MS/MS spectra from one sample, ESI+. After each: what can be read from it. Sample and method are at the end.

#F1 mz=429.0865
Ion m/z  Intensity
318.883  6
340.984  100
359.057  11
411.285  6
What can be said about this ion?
Reads as siloxane background ion. This scan alone may not settle the call. tR 2050 s.

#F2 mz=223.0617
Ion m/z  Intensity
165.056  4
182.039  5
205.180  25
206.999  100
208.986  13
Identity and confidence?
Reads as siloxane background ion. This scan alone may not settle the call. tR 2049 s.

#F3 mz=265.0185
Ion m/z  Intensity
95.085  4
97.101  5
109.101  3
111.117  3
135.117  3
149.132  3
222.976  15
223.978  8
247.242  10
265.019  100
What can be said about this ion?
Unassigned. tR 2564 s.

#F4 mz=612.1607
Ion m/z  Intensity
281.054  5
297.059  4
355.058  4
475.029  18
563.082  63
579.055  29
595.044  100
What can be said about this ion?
Reads as siloxane background ion. This scan alone may not settle the call. tR 2694 s.

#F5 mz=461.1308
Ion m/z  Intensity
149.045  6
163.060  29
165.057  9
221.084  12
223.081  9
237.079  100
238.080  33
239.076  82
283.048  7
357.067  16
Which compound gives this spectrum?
Small ions: 149.045 C5H9O5+. Ranked ion formulas (unconfirmed): C17H25N4O9S+ 0.08. tR 2287 s.

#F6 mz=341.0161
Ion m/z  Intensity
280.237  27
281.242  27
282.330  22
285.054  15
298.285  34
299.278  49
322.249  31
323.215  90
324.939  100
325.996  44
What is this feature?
Reads as inorganic or metal-containing ion. This scan alone may not settle the call. tR 2043 s.

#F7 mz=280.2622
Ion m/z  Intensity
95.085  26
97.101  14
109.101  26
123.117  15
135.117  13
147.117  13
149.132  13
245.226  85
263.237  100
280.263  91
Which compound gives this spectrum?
Likely the lipid FA 18:2 amide (C18H33NO, [M+H]+). tR 2075 s.
Peak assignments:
- 95.085: C7H11+
- 97.101: C7H13+
- 109.101: C8H13+
- 123.117: C9H15+
- 135.117: C10H15+
- 147.117: C11H15+
- 149.132: C11H17+
- 245.226: C18H29+ (loss of H2O + NH3)
- 263.237: C18H31O+ (loss of NH3)
- 280.263: C18H34NO+ (precursor)

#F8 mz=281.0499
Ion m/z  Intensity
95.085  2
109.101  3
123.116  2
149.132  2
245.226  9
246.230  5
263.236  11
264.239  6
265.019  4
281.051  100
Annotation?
Not annotated. tR 2066 s.

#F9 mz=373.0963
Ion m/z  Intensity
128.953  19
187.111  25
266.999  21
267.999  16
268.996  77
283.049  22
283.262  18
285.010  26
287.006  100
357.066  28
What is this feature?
Unassigned. tR 2032 s.

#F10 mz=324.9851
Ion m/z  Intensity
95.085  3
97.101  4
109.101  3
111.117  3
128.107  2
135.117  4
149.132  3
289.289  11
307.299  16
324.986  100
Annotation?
Small ions: 111.117 C8H15+, 109.101 C8H13+, 97.101 C7H13+, 95.085 C7H11+. tR 2038 s.

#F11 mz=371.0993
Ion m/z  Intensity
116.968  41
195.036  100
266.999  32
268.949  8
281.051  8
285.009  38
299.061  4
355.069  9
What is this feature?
Reads as siloxane background ion. tR 2542 s.

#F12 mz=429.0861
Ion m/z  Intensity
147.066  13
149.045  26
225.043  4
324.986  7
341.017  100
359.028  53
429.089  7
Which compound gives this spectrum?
Reads as siloxane background ion. tR 2549 s.

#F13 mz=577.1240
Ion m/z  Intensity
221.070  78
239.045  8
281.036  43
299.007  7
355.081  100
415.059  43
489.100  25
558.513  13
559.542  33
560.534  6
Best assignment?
Reads as siloxane background ion. This scan alone may not settle the call. tR 2539 s.

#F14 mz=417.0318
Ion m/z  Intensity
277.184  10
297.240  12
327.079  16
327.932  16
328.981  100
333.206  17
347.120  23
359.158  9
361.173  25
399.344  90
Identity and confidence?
Reads as inorganic or metal-containing ion. This scan alone may not settle the call. tR 2040 s.

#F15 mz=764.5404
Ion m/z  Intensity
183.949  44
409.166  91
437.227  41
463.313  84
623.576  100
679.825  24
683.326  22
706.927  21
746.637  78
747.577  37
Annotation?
Best ion formula, uncertain: C40H79NO10P+. tR 2414 s.

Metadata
Organism or sample type: Homo sapiens
Acquired on: LTQ Orbitrap Velos
This injection: method: lipidomics, positive mode; material: Calu-3 2B4 cells; time: 12 hours; treatment: MERS-CoV expressing RFP infection
Project: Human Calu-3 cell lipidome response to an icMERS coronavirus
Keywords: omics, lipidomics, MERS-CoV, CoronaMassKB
